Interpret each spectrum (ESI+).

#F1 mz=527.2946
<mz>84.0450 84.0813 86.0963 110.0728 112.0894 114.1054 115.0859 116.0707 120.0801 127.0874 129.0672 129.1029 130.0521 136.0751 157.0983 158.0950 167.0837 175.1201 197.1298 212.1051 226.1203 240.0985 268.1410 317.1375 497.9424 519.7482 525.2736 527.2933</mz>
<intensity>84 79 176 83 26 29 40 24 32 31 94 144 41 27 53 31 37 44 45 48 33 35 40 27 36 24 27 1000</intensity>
By mass alone: 129.1029 C6H13N2O+, 127.0874 C6H11N2O+, 116.0707 C5H10NO2+, 115.0859 C5H11N2O+, 86.0963 C5H12N+, 84.0813 C5H10N+, 84.0450 C4H6NO+. Often a marker: 86.0963 (leucine or isoleucine immonium), 84.0813 (lysine or pipecolate immonium), 84.0450 (glutamate or glutamine fragment); isomers are possible. Retention 2.2 min.

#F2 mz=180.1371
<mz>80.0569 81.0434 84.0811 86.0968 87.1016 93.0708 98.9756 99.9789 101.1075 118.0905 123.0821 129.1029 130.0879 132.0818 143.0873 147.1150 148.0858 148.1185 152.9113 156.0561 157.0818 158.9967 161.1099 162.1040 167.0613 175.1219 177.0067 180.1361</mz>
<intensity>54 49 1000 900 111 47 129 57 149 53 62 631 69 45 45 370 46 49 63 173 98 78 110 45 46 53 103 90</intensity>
By mass alone: 86.0968 C5H12N+, 84.0811 C5H10N+. Often a marker: 86.0968 (leucine or isoleucine immonium), 84.0811 (lysine or pipecolate immonium); isomers are possible. Retention 2.2 min.

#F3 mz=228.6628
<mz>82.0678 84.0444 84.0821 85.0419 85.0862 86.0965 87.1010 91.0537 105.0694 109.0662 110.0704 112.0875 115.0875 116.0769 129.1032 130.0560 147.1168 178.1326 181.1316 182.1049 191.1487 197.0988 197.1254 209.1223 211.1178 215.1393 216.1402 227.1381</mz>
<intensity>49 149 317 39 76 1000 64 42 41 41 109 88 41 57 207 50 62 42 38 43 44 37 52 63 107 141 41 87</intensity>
Unassigned. Retention 2.1 min.

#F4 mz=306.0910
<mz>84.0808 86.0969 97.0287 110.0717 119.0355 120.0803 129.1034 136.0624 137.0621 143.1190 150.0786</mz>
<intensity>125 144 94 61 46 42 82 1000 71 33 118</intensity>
Tentative formulas, best first: C14H16N3O3S+, score 0.81. The first would be C14H15N3O3S as [M+H]+. If C14H16N3O3S+: fragment formulas: 120.0803 C8H10N+, 110.0717 C5H8N3+, 97.0287 C5H5O2+, 84.0808 C5H10N+. Retention 2.2 min.

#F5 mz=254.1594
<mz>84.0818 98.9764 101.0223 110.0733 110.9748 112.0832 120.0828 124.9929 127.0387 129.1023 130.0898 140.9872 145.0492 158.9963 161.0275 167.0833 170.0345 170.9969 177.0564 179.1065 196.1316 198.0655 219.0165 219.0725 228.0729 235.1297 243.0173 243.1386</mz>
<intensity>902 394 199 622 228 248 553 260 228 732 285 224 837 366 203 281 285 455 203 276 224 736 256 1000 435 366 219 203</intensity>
Ion formula probably C10H24NO6+. A better scan would help confirm this. Some main peaks are unassigned, so the spectrum may be mixed. Retention 2.1 min.

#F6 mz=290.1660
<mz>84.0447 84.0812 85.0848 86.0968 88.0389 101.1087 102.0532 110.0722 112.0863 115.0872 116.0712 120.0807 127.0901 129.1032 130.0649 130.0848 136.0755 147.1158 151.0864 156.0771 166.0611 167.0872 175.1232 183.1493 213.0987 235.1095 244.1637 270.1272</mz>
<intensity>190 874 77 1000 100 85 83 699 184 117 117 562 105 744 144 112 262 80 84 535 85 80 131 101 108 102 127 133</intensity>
By mass alone: 130.0649 C9H8N+, 129.1032 C6H13N2O+, 120.0807 C8H10N+, 115.0872 C5H11N2O+, 112.0863 C5H10N3+, 88.0389 C3H6NO2+, 86.0968 C5H12N+, 84.0812 C5H10N+, 84.0447 C4H6NO+. Often a marker: 120.0807 (phenylalanine immonium), 86.0968 (leucine or isoleucine immonium), 84.0812 (lysine or pipecolate immonium); isomers are possible. Retention 2.3 min.

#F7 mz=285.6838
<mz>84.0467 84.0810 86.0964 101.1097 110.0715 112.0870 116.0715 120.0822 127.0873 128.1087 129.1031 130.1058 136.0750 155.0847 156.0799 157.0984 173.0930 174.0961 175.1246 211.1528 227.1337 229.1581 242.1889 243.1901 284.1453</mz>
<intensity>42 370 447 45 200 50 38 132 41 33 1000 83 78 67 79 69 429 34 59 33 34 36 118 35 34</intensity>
By mass alone: 84.0810 C5H10N+. Often a marker: 84.0810 (lysine or pipecolate immonium); isomers are possible. Retention 2.2 min.

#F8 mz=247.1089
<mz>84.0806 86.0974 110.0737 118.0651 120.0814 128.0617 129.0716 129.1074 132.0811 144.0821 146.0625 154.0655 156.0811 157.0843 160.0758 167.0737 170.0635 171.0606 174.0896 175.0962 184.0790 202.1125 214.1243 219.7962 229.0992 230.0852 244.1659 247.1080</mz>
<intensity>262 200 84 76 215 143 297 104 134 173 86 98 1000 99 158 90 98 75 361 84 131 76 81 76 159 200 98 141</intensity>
Ion formula C13H15N2O3+; adduct and structure open. A better scan would help confirm this. Retention 2.1 min.
Assigned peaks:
- 84.0806: C5H10N+
- 118.0651: C8H8N+
- 120.0814: C8H10N+
- 128.0617: C10H8+•
- 132.0811: C9H10N+
- 144.0821: C10H10N+
- 154.0655: C11H8N+ (C2H7NO3 lost)
- 156.0811: C11H10N+ (C2H5NO3 lost)
- 160.0758: C10H10NO+ (C3H5NO2 lost)
- 247.1080: C13H15N2O3+ precursor

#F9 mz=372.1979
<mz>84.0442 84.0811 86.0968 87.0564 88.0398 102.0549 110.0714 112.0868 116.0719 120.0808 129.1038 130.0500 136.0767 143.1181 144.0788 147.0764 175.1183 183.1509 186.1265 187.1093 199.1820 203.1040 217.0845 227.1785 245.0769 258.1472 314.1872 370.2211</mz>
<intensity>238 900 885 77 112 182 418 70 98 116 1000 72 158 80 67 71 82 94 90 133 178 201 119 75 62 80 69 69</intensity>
By mass alone: 147.0764 C5H11N2O3+, 136.0767 C8H10NO+, 130.0500 C5H8NO3+, 120.0808 C8H10N+, 112.0868 C5H10N3+, 102.0549 C4H8NO2+, 88.0398 C3H6NO2+, 87.0564 C3H7N2O+, 86.0968 C5H12N+, 84.0811 C5H10N+, 84.0442 C4H6NO+. Often a marker: 136.0767 (tyrosine immonium), 86.0968 (leucine or isoleucine immonium), 84.0811 (lysine or pipecolate immonium); isomers are possible. Retention 2.2 min.

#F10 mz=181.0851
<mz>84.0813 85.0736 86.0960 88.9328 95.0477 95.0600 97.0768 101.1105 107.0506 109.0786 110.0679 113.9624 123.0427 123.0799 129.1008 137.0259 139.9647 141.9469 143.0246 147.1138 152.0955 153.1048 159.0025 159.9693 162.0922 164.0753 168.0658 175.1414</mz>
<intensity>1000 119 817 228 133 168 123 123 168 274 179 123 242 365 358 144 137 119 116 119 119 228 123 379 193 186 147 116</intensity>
Likely inorganic or metal-containing ion. A better scan would help confirm this. Retention 2.0 min.

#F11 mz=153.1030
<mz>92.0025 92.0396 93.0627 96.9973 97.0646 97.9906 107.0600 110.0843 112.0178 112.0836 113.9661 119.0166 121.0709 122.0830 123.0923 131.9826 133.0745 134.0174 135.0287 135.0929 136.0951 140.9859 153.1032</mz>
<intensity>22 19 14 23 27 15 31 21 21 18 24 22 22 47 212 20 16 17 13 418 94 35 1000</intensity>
Ion formula C8H13N2O+; adduct and structure open. A better scan would help confirm this. Retention 2.1 min.
Assigned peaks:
- 97.0646: C6H9O+ (C2H4N2 lost)
- 107.0600: C6H7N2+ (C2H6O lost)
- 123.0923: C7H11N2+ (CH2O lost)
- 135.0929: C8H11N2+ (H2O lost)
- 153.1032: C8H13N2O+ precursor

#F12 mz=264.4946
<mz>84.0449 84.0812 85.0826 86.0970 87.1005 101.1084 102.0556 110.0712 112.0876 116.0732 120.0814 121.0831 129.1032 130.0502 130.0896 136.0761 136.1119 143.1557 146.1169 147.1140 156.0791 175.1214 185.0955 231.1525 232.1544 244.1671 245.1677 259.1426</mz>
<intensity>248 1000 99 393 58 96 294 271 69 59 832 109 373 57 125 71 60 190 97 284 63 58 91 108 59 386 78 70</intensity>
Not annotated. Retention 2.2 min.

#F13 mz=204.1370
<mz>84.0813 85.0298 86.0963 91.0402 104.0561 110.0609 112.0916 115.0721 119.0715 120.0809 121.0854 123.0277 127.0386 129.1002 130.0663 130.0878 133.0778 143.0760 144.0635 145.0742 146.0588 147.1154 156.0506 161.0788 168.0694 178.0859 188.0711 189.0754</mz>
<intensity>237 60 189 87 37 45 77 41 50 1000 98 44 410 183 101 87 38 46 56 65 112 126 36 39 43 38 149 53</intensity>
By mass alone: 130.0663 C9H8N+, 120.0809 C8H10N+, 119.0715 C5H11O3+, 86.0963 C5H12N+, 84.0813 C5H10N+. Often a marker: 120.0809 (phenylalanine immonium), 86.0963 (leucine or isoleucine immonium), 84.0813 (lysine or pipecolate immonium); isomers are possible. Retention 2.1 min.

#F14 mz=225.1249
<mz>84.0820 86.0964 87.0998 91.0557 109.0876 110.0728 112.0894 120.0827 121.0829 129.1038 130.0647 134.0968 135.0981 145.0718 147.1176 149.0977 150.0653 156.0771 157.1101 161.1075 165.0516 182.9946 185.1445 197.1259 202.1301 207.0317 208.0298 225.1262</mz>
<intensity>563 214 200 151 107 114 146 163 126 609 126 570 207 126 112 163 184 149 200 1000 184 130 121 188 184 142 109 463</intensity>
Ion formula probably C11H17N2O3+. A better scan would help confirm this. Retention 2.0 min.

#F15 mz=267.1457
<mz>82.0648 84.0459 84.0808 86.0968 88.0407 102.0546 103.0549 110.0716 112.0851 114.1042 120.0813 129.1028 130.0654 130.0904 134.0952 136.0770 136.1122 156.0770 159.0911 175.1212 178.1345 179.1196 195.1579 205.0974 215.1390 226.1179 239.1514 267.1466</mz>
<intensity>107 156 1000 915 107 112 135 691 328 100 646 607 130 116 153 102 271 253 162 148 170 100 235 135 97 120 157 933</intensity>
Ion formula probably C12H19N4O3+. Retention 2.2 min.
Assigned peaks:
- 82.0648: C5H8N+
- 84.0808: C5H10N+
- 86.0968: C5H12N+
- 102.0546: C4H8NO2+
- 103.0549: C8H7+
- 110.0716: C5H8N3+
- 120.0813: C8H10N+
- 129.1028: C6H13N2O+
- 130.0654: C9H8N+
- 136.0770: C8H10NO+
- 136.1122: C9H14N+
- 156.0770: C6H10N3O2+
- 159.0911: C10H11N2+
- 178.1345: C10H16N3+ (C2H3NO3 lost)
- 205.0974: C11H13N2O2+ (CH6N2O lost)
- 226.1179: C10H16N3O3+ (C2H3N lost)
- 239.1514: C11H19N4O2+ (CO lost)
- 267.1466: C12H19N4O3+ precursor

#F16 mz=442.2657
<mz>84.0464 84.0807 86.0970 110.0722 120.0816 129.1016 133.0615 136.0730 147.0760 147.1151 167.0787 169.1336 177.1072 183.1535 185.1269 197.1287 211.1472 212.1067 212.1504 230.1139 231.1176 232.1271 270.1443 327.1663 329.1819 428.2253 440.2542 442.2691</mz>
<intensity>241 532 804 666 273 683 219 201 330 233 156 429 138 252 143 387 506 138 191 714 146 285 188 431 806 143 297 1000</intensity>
Likely formula C20H35N5O6 ([M+H]+, ion C20H36N5O6+). Retention 2.2 min.
Assigned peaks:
- 84.0807: C5H10N+
- 86.0970: C5H12N+
- 110.0722: C5H8N3+
- 120.0816: C8H10N+
- 129.1016: C6H13N2O+
- 133.0615: C4H9N2O3+
- 147.0760: C5H11N2O3+
- 169.1336: C9H17N2O+
- 197.1287: C10H17N2O2+
- 211.1472: C16H19+
- 212.1067: C14H14NO+
- 230.1139: C9H16N3O4+
- 270.1443: C12H20N3O4+
- 327.1663: C14H23N4O5+
- 329.1819: C14H25N4O5+
- 442.2691: C20H36N5O6+ precursor

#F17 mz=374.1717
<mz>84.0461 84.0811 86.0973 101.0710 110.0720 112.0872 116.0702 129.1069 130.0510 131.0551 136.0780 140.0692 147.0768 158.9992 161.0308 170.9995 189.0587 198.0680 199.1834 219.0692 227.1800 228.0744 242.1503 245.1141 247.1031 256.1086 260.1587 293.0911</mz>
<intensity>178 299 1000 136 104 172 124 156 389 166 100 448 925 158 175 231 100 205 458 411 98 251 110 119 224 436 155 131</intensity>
Ion formula probably C17H25N3NaO5+. Another ion of the same compound would help confirm this. Retention 2.0 min.
Assigned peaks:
- 84.0811: C5H10N+
- 86.0973: C5H12N+
- 101.0710: C4H9N2O+
- 110.0720: C5H8N3+
- 112.0872: C5H10N3+
- 116.0702: C5H10NO2+
- 130.0510: C5H8NO3+
- 140.0692: C5H11NNaO2+
- 147.0768: C5H11N2O3+
- 198.0680: C13H10O2+•
- 219.0692: C15H9NO+•
- 228.0744: C10H11N3NaO2+
- 242.1503: C11H20N3O3+
- 256.1086: C14H14N3O2+

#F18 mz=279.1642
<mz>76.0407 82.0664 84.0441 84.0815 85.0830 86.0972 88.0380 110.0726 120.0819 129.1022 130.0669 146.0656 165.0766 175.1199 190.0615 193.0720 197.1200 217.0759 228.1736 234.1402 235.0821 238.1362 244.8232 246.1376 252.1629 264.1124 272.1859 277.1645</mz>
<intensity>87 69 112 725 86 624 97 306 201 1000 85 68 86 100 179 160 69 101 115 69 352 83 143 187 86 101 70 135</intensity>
By mass alone: 120.0819 C8H10N+, 86.0972 C5H12N+, 84.0815 C5H10N+, 84.0441 C4H6NO+. Often a marker: 120.0819 (phenylalanine immonium), 86.0972 (leucine or isoleucine immonium), 84.0815 (lysine or pipecolate immonium); isomers are possible. Retention 2.1 min.

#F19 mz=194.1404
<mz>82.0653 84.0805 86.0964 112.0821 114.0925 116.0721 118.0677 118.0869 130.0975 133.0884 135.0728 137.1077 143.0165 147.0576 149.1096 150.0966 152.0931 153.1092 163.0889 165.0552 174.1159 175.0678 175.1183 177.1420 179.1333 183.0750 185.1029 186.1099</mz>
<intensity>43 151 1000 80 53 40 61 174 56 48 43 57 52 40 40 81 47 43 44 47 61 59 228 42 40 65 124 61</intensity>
Ion formula probably C9H16N5+. Retention 2.3 min.
Assigned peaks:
- 82.0653: C5H8N+
- 84.0805: C5H10N+
- 86.0964: C5H12N+
- 137.1077: C8H13N2+ (CH3N3 lost)
- 152.0931: C6H10N5+ (C3H6 lost)

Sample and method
Source: Eggerthella lenta
MS platform: maXis
Preparation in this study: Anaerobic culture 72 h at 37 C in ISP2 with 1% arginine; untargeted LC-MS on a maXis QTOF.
Medium: ISP2 with 1% arginine
Time: 72 h
Strain: 14A
Method: maXis
Setting: anaerobic, 37 C
Data set: UCSF E lenta cultures of 30 isolates
Tags: culture
